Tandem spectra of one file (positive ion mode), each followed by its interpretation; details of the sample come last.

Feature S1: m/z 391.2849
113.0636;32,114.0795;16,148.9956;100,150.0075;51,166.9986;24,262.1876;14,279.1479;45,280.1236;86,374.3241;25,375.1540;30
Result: Tentative composition C24H39O4+. Some main peaks are unassigned, so the spectrum may be mixed. Retention 842 s.

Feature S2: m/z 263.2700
104.9924;11,132.1386;100 = C7H18NO+,146.1543;2,245.1175;2,245.1541;4
Result: Tentative composition C14H35N2O2+. Retention 843 s.

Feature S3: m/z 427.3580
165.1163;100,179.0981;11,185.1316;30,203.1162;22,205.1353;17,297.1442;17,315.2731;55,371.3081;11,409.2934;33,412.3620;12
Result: Tentative composition C29H47O2+. A better scan would help confirm this. Some main peaks are unassigned, so the spectrum may be mixed. Retention 848 s.

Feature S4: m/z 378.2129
95.0852;34 = C7H11+,97.0648;77 = C6H9O+,99.0438;100 = C5H7O2+,101.0595;64 = C5H9O2+,113.0598;34 = C6H9O2+,115.0755;59 = C6H11O2+,123.0809;35 = C8H11O+,131.0699;38 = C6H11O3+,141.0918;48 = C8H13O2+,142.0991;55
Result: Tentative composition C17H32NO8+. This spectrum alone may not be enough to confirm it. Retention 848 s.

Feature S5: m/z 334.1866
97.0648;52 = C6H9O+,99.0440;39 = C5H7O2+,101.0598;48 = C5H9O2+,113.0599;36 = C6H9O2+,115.0757;38 = C6H11O2+,123.0813;22 = C8H11O+,131.0709;25 = C6H11O3+,169.0865;26 = C9H13O3+,215.1280;100 = C11H19O4+,241.2728;25
Result: Tentative composition C15H28NO7+. This spectrum alone may not be enough to confirm it. Retention 851 s.

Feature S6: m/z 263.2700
104.9924;10,123.0803;2,132.1385;100 = C7H18NO+,203.1073;2,245.1173;2,245.1540;4,245.2271;2
Result: Tentative composition C14H35N2O2+. Retention 854 s.

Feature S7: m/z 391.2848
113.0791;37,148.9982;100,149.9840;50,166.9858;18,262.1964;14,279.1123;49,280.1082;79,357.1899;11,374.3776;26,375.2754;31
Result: Ion formula C24H39O4+; adduct and structure open. A better scan would help confirm this. Some main peaks are unassigned, so the spectrum may be mixed. Retention 859 s.

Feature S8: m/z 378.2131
95.0852;22 = C7H11+,97.0647;74 = C6H9O+,99.0440;100 = C5H7O2+,101.0599;40 = C5H9O2+,111.0800;25 = C7H11O+,113.0595;41 = C6H9O2+,115.0760;42 = C6H11O2+,123.0804;28 = C8H11O+,141.0912;35 = C8H13O2+,142.0982;25
Result: Tentative composition C17H32NO8+. This spectrum alone may not be enough to confirm it. Retention 860 s.

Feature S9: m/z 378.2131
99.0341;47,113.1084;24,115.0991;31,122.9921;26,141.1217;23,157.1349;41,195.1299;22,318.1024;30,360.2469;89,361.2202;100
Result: Formula: undetermined. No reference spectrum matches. Retention 860 s.

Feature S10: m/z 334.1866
97.0648;77 = C6H9O+,99.0441;45 = C5H7O2+,101.0597;44 = C5H9O2+,113.0596;33 = C6H9O2+,115.0754;43 = C6H11O2+,131.0704;33 = C6H11O3+,169.0864;23 = C9H13O3+,215.1282;88 = C11H19O4+,241.2713;24,334.1901;100 = C15H28NO7+ (precursor)
Result: Tentative composition C15H28NO7+. This spectrum alone may not be enough to confirm it. Retention 860 s.

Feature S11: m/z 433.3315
98.9842;13,109.1008;3,113.0591;4,123.0812;5 = C8H11O+,133.0860;7,149.0237;100 = C8H5O3+,167.0714;3,312.3016;6,313.3038;11,319.1239;3
Result: Tentative composition C27H45O4+. Retention 865 s.

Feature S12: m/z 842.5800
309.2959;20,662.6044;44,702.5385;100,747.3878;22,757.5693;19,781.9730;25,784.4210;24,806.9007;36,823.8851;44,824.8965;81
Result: Tentative composition C50H76N5O6+. This ion alone may not settle the call. Retention 867 s.

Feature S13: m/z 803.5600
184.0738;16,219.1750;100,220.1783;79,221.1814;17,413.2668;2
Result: Tentatively Irganox 3114, CC(C)(C)c1cc(Cn2c(=O)n(Cc3cc(C(C)(C)C)c(O)c(C(C)(C)C)c3)c(=O)n(Cc3cc(C(C)(C)C)c(O)c(C(C)(C)C)c3)c2=O)cc(C(C)(C)C)c1O or a related isomer (C48H69N3O6, [M+NH4]+). What was isolated is the M+2 isotope of that ion. Retention 868 s.

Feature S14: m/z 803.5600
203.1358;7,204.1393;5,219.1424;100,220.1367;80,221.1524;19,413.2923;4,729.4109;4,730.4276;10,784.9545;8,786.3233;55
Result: Tentative composition C48H73N4O6+. What was isolated is the M+2 isotope of that ion. Retention 868 s.

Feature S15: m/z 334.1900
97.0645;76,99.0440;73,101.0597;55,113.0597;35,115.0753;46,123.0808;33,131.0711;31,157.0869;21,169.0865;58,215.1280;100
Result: By mass alone: 169.0865 C9H13O3+, 157.0869 C8H13O3+, 131.0711 C6H11O3+, 123.0808 C8H11O+, 115.0753 C6H11O2+, 101.0597 C5H9O2+. Formula: undetermined. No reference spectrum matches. Retention 872 s.

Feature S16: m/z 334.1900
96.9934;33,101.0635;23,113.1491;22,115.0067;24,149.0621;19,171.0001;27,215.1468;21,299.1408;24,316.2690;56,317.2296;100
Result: Formula: undetermined. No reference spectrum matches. Retention 873 s.

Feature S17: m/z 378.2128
95.0859;25 = C7H11+,97.0647;55 = C6H9O+,99.0441;100 = C5H7O2+,101.0597;33 = C5H9O2+,113.0597;47 = C6H9O2+,115.0760;39 = C6H11O2+,123.0809;40 = C8H11O+,131.0703;37 = C6H11O3+,141.0912;52 = C8H13O2+,142.0990;39
Result: Tentative composition C17H32NO8+. This spectrum alone may not be enough to confirm it. Retention 875 s.

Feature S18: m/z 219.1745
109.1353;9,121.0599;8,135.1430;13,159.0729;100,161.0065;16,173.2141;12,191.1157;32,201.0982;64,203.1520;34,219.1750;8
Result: Tentative composition C15H23O+. A better scan would help confirm this. Some main peaks are unassigned, so the spectrum may be mixed. Retention 879 s.

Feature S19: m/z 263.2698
104.9924;8,132.1386;100 = C7H18NO+,217.1588;2,245.1175;3,245.1541;4,245.2266;2
Result: Tentative composition C14H35N2O2+. Retention 883 s.

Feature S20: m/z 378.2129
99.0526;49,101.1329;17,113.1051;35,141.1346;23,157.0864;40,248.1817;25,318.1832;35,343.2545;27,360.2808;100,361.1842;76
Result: By mass alone: 157.0864 C8H13O3+, 101.1329 C7H17+. Formula: undetermined. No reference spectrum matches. Retention 887 s.

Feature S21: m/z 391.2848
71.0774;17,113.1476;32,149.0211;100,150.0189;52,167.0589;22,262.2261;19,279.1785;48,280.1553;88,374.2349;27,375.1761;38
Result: Tentative composition C24H39O4+. Some main peaks are unassigned, so the spectrum may be mixed. Retention 888 s.

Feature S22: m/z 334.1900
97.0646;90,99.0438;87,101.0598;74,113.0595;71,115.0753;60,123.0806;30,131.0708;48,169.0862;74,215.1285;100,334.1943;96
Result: By mass alone: 131.0708 C6H11O3+, 123.0806 C8H11O+, 101.0598 C5H9O2+. Formula: undetermined. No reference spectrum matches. Retention 888 s.

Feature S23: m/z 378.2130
97.0647;59 = C6H9O+,99.0440;100 = C5H7O2+,101.0601;25 = C5H9O2+,111.0796;17,113.0599;28 = C6H9O2+,115.0752;38 = C6H11O2+,123.0804;29 = C8H11O+,131.0711;24 = C6H11O3+,141.0908;33 = C8H13O2+,142.0992;24
Result: Tentative composition C17H32NO8+. This spectrum alone may not be enough to confirm it. Retention 896 s.

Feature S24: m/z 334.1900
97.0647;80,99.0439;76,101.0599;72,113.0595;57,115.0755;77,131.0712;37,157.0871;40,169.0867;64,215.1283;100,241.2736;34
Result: By mass alone: 169.0867 C9H13O3+, 131.0712 C6H11O3+, 115.0755 C6H11O2+, 101.0599 C5H9O2+. Formula: undetermined. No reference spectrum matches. Retention 896 s.

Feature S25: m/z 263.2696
104.9923;8,132.1385;100 = C7H18NO+,146.1541;2,217.1223;2,245.1166;2,245.1541;4
Result: Tentative composition C14H35N2O2+. Retention 901 s.

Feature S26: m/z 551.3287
111.0442;5,115.0755;2,143.0707;2,327.0778;3,383.1415;29 = C22H24O4P+,439.2041;100 = C26H32O4P+,495.2669;16 = C30H40O4P+
Result: [M+H]+ of C34H47O4P; best candidate, uncertain: bis(2,4-ditert-butylphenyl) phenyl phosphate, CC(C)(C)c1ccc(OP(=O)(Oc2ccccc2)Oc2ccc(C(C)(C)C)cc2C(C)(C)C)c(C(C)(C)C)c1. Retention 914 s.
Ranked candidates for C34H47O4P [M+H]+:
bis(2,4-ditert-butylphenyl) phenyl phosphate, CC(C)(C)c1ccc(OP(=O)(Oc2ccccc2)Oc2ccc(C(C)(C)C)cc2C(C)(C)C)c(C(C)(C)C)c1, p=0.54
other, p=0.46

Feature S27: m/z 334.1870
97.0647;52 = C6H9O+,99.0438;42 = C5H7O2+,101.0597;44 = C5H9O2+,111.0805;20 = C7H11O+,113.0596;34 = C6H9O2+,115.0756;26 = C6H11O2+,131.0706;21 = C6H11O3+,169.0864;27 = C9H13O3+,215.1283;100 = C11H19O4+,316.1922;20
Result: Tentative composition C15H28NO7+. A better scan would help confirm this. Retention 919 s.

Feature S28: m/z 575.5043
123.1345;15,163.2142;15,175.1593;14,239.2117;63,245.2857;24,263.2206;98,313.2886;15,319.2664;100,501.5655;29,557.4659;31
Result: Tentative composition C37H67O4+. A better scan would help confirm this. Retention 921 s.

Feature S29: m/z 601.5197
95.0856;43 = C7H11+,97.1012;14 = C7H13+,109.1014;29 = C8H13+,121.1015;25 = C9H13+,123.1172;18 = C9H15+,135.1173;25 = C10H15+,149.1330;13 = C11H17+,263.2378;16 = C18H31O+,265.2534;19 = C18H33O+,601.5206;100 = C39H69O4+ (precursor)
Result: Ion C39H69O4+, likely [M+H-H2O]+ of C39H70O5; structure open. Retention 928 s.

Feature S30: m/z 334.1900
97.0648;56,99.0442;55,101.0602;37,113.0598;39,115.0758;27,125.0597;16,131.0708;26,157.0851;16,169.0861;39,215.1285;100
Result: By mass alone: 131.0708 C6H11O3+, 115.0758 C6H11O2+, 113.0598 C6H9O2+, 101.0602 C5H9O2+, 99.0442 C5H7O2+, 97.0648 C6H9O+. Formula: undetermined. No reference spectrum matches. Retention 931 s.

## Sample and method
Sample origin: Homo sapiens
Acquired on: LTQ Velos ETD
Material: blood plasma
Method: LC-MS/MS lipidomics, positive mode
Study: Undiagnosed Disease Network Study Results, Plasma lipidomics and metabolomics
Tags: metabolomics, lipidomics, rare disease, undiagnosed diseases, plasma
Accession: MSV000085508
